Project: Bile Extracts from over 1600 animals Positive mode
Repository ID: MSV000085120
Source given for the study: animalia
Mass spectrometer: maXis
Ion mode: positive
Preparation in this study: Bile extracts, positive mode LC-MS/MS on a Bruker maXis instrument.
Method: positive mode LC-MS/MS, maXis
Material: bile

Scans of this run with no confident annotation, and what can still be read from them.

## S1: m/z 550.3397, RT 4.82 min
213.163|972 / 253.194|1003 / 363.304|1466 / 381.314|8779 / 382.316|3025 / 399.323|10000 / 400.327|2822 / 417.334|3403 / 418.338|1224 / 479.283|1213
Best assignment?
Composition C27H52NO8S+; not identified further.

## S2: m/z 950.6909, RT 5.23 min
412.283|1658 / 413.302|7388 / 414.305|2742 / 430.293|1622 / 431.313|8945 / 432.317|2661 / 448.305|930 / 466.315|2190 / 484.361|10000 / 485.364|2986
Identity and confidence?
[2M+NH4]+ of C27H46O6; probably CC(CCCC(CO)C(=O)O)C1CCC2C3C(O)CC4CC(O)CCC4(C)C3CC(O)C12C or a near isomer. Another ion of the same compound would help confirm this.
Annotated peaks: 484.361: C27H50NO6+ | 466.315: C26H44NO6+ | 448.305: C26H42NO5+ | 431.313: C27H43O4+ | 430.293: C26H40NO4+ | 413.302: C27H41O3+ | 412.283: C26H38NO3+

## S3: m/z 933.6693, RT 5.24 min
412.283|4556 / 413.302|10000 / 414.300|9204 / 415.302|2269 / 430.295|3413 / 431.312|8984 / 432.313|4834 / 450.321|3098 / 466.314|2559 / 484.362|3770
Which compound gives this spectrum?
Composition C54H93O12+; not identified further.

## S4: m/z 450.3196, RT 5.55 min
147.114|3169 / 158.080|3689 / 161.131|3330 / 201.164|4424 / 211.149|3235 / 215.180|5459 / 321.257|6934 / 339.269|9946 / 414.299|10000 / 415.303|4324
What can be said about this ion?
Likely Glycoursodeoxycholic acid, CC(CCC(=O)NCC(=O)O)C1CCC2C3C(O)CC4CC(O)CCC4(C)C3CCC12C (C26H43NO5, [M+H]+).
Ranked candidates for C26H43NO5 [M+H]+: Glycoursodeoxycholic acid, CC(CCC(=O)NCC(=O)O)C1CCC2C3C(O)CC4CC(O)CCC4(C)C3CCC12C: 82% | glycodeoxycholic acid, CC(CCC(=O)NCC(=O)O)C1CCC2C3CCC4CC(O)CCC4(C)C3CC(O)C12C: 3% | other: 15%
Annotated peaks: 414.299: C26H40NO3+ (loss of 2 H2O) | 339.269: C24H35O+ | 321.257: C24H33+ | 215.180: C16H23+ | 211.149: C16H19+ | 201.164: C15H21+ | 161.131: C12H17+ | 158.080: C7H12NO3+

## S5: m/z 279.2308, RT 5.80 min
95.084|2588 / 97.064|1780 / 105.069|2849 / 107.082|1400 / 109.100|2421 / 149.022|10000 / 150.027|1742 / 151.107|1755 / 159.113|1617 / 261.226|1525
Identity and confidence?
Tentative composition C18H31O2+. Some main peaks are unassigned, so the spectrum may be mixed.

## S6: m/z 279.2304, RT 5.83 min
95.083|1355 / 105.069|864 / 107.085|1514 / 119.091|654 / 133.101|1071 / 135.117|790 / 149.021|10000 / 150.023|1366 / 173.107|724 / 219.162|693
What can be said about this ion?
Tentative composition C18H31O2+. Some main peaks are unassigned, so the spectrum may be mixed.

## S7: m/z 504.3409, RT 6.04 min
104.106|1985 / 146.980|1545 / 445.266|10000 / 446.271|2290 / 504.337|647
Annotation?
A weak lead: LPC O-16:0, C24H52NO6P, [M+Na]+.
Annotated peaks: 504.337: C24H52NNaO6P+ (precursor) | 445.266: C21H43NaO6P+ (loss of C3H9N) | 146.980: C2H5NaO4P+ | 104.106: C5H14NO+

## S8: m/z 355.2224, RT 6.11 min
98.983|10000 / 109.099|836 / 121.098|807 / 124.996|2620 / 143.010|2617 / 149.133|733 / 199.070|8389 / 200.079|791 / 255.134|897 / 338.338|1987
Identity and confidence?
Composition C16H36O6P+; not identified further. A better scan would help confirm this. Some main peaks are unassigned, so the spectrum may be mixed.

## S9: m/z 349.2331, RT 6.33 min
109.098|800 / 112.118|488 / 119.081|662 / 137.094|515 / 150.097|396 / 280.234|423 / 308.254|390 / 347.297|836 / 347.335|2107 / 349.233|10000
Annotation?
Tentative composition C21H33O4+. A better scan would help confirm this.

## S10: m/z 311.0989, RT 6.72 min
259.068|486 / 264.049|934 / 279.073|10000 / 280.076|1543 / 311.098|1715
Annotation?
Tentatively COC(=O)c1cccnc1Nc1cccc(C(F)(F)F)c1C (C15H13F3N2O2, [M+H]+).
Ranked candidates for C15H13F3N2O2 [M+H]+: COC(=O)c1cccnc1Nc1cccc(C(F)(F)F)c1C: 70% | other: 30%
Annotated peaks: 311.098: C15H14F3N2O2+ (precursor) | 279.073: C14H10F3N2O+ (loss of CH4O)

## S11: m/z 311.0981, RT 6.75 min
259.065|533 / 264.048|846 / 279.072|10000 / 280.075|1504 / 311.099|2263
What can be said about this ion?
Tentatively COC(=O)c1cccnc1Nc1cccc(C(F)(F)F)c1C (C15H13F3N2O2, [M+H]+).
Ranked candidates for C15H13F3N2O2 [M+H]+: COC(=O)c1cccnc1Nc1cccc(C(F)(F)F)c1C: 70% | other: 30%
Annotated peaks: 311.099: C15H14F3N2O2+ (precursor) | 279.072: C14H10F3N2O+ (loss of CH4O) | 259.065: C14H9F2N2O+ (loss of CH5FO)

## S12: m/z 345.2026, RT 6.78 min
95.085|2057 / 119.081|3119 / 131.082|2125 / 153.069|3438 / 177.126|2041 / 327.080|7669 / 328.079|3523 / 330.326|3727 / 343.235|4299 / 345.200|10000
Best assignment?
Composition C19H30NaO4+; not identified further. Another ion of the same compound would help confirm this.

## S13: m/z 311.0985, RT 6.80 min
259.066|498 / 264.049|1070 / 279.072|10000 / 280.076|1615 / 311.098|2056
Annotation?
Tentatively COC(=O)c1cccnc1Nc1cccc(C(F)(F)F)c1C (C15H13F3N2O2, [M+H]+).
Ranked candidates for C15H13F3N2O2 [M+H]+: COC(=O)c1cccnc1Nc1cccc(C(F)(F)F)c1C: 70% | other: 30%
Annotated peaks: 311.098: C15H14F3N2O2+ (precursor) | 279.072: C14H10F3N2O+ (loss of CH4O)

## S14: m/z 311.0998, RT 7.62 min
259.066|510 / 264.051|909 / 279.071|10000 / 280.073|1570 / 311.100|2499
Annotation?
Tentatively COC(=O)c1cccnc1Nc1cccc(C(F)(F)F)c1C (C15H13F3N2O2, [M+H]+).
Ranked candidates for C15H13F3N2O2 [M+H]+: COC(=O)c1cccnc1Nc1cccc(C(F)(F)F)c1C: 69% | other: 31%
Annotated peaks: 311.100: C15H14F3N2O2+ (precursor) | 279.071: C14H10F3N2O+ (loss of CH4O)

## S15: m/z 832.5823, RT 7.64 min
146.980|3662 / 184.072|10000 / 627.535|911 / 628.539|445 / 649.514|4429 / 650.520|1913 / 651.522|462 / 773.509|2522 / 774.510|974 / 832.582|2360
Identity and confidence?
Tentative composition C46H84NNaO8P+. Class: Glycerophospholipids.
Annotated peaks: 832.582: C46H84NNaO8P+ (precursor) | 773.509: C43H75NaO8P+ (loss of C3H9N) | 627.535: C41H71O4+ | 146.980: C2H5NaO4P+

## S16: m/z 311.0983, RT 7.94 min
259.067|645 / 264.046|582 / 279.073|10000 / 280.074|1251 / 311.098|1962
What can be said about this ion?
Tentatively COC(=O)c1cccnc1Nc1cccc(C(F)(F)F)c1C (C15H13F3N2O2, [M+H]+).
Ranked candidates for C15H13F3N2O2 [M+H]+: COC(=O)c1cccnc1Nc1cccc(C(F)(F)F)c1C: 70% | other: 30%
Annotated peaks: 311.098: C15H14F3N2O2+ (precursor) | 279.073: C14H10F3N2O+ (loss of CH4O)

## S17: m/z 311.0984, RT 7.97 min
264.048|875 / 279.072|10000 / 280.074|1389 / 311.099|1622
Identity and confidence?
Tentatively COC(=O)c1cccnc1Nc1cccc(C(F)(F)F)c1C (C15H13F3N2O2, [M+H]+).
Ranked candidates for C15H13F3N2O2 [M+H]+: COC(=O)c1cccnc1Nc1cccc(C(F)(F)F)c1C: 70% | other: 30%
Annotated peaks: 311.099: C15H14F3N2O2+ (precursor) | 279.072: C14H10F3N2O+ (loss of CH4O)

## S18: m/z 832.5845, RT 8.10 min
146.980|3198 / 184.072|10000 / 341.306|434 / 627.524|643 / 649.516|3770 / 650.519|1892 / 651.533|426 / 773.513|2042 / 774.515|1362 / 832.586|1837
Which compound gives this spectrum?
Tentative composition C46H84NNaO8P+.
Annotated peaks: 832.586: C46H84NNaO8P+ (precursor) | 146.980: C2H5NaO4P+

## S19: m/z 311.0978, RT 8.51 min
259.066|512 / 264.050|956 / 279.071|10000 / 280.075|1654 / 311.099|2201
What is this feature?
Tentatively COC(=O)c1cccnc1Nc1cccc(C(F)(F)F)c1C (C15H13F3N2O2, [M+H]+).
Ranked candidates for C15H13F3N2O2 [M+H]+: COC(=O)c1cccnc1Nc1cccc(C(F)(F)F)c1C: 70% | other: 30%
Annotated peaks: 311.099: C15H14F3N2O2+ (precursor) | 279.071: C14H10F3N2O+ (loss of CH4O)

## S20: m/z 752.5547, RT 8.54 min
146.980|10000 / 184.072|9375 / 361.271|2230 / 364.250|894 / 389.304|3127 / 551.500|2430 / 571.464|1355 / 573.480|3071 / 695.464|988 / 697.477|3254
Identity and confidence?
Tentative composition C43H79NO7P+. A better scan would help confirm this.
Annotated peaks: 551.500: C35H67O4+ | 389.304: C25H41O3+ | 361.271: C23H37O3+ | 184.072: C5H15NO4P+

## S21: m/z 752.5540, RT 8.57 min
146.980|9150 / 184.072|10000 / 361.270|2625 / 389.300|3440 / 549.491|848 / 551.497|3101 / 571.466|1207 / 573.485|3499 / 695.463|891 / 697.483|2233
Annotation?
Tentative composition C43H79NO7P+. A better scan would help confirm this.
Annotated peaks: 573.485: C37H65O4+ | 389.300: C25H41O3+ | 361.270: C23H37O3+ | 184.072: C5H15NO4P+

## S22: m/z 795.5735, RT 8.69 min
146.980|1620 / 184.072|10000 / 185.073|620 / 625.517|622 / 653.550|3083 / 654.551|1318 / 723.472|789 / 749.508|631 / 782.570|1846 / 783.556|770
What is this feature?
Tentative composition C45H81NO8P+. The selected precursor is its M+1 isotope peak.

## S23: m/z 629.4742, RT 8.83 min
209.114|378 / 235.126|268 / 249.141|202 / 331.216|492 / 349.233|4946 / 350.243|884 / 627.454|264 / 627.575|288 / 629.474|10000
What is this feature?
Tentative composition C37H66NaO6+. Another ion of the same compound would help confirm this.

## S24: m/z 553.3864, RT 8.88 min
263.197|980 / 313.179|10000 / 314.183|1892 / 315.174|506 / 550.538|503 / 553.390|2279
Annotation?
C30H58NaO5S+; most likely C30H58O5S as [M+Na]+. No structure assigned.
Ranked candidates for C30H58O5S [M+Na]+: Didodecyl 3,3'-sulphinylbispropionate, CCCCCCCCCCCCOC(=O)CC[S+]([O-])CCC(=O)OCCCCCCCCCCCC: 37% | other: 63%

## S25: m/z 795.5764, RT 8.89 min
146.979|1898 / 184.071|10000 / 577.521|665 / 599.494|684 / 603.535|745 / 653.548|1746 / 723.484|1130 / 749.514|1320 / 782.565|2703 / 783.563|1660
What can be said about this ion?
Tentative composition C43H85KN2O6P+.
Annotated peaks: 749.514: C42H79KO6P+ (loss of CH6N2) | 723.484: C38H73KN2O6P+ (loss of C5H12)

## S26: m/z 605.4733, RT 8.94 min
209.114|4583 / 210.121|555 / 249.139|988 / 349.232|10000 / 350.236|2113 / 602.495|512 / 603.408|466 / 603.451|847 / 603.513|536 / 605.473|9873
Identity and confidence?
Tentative composition C35H66NaO6+.
Annotated peaks: 605.473: C35H66NaO6+ (precursor) | 349.232: C19H34NaO4+ | 209.114: C10H18NaO3+

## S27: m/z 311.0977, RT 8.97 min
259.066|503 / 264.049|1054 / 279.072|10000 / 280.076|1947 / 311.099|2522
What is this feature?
Tentatively COC(=O)c1cccnc1Nc1cccc(C(F)(F)F)c1C (C15H13F3N2O2, [M+H]+).
Ranked candidates for C15H13F3N2O2 [M+H]+: COC(=O)c1cccnc1Nc1cccc(C(F)(F)F)c1C: 70% | other: 30%
Annotated peaks: 311.099: C15H14F3N2O2+ (precursor) | 279.072: C14H10F3N2O+ (loss of CH4O)

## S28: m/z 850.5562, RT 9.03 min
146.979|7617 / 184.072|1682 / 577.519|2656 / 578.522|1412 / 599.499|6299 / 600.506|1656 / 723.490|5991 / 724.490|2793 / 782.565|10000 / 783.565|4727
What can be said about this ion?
Tentative composition C45H82NNaO10P+. Another ion of the same compound would help confirm this.

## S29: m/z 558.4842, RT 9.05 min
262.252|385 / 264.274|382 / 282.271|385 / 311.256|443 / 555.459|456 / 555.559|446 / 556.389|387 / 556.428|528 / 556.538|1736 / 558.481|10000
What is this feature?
Tentative composition C36H64NO3+. A better scan would help confirm this.

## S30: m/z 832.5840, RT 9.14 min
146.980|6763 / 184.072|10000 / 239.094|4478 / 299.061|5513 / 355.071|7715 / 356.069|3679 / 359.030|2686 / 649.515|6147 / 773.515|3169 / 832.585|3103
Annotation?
C48H83NO8P+; most likely C48H82NO8P as [M+H]+. No structure assigned. A better scan would help confirm this.
Annotated peaks: 184.072: C5H15NO4P+

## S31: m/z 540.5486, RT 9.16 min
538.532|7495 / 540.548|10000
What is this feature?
Reads as inorganic or metal-containing ion. A better scan would help confirm this.

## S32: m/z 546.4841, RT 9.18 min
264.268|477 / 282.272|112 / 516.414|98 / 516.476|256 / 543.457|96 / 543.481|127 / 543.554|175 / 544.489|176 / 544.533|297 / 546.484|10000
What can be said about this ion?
Tentative composition C35H64NO3+. A better scan would help confirm this.

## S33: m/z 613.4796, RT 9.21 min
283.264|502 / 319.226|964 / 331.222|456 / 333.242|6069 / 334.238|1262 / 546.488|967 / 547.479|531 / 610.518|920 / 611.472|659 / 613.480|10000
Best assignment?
Tentative composition C39H65O5+.
Annotated peaks: 613.480: C39H65O5+ (precursor) | 333.242: C21H33O3+ | 331.222: C21H31O3+ | 319.226: C20H31O3+ | 283.264: C18H35O2+

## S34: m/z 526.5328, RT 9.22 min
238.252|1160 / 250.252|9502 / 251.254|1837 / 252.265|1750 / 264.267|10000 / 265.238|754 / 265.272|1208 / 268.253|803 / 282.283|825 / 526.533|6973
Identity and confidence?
Candidate ion formulas, none certain: C37H68N+, score 0.74. Assuming C37H68N+: main product ions: 264.267 C18H34N+, 252.265 C17H34N+, 250.252 C17H32N+, 238.252 C16H32N+.
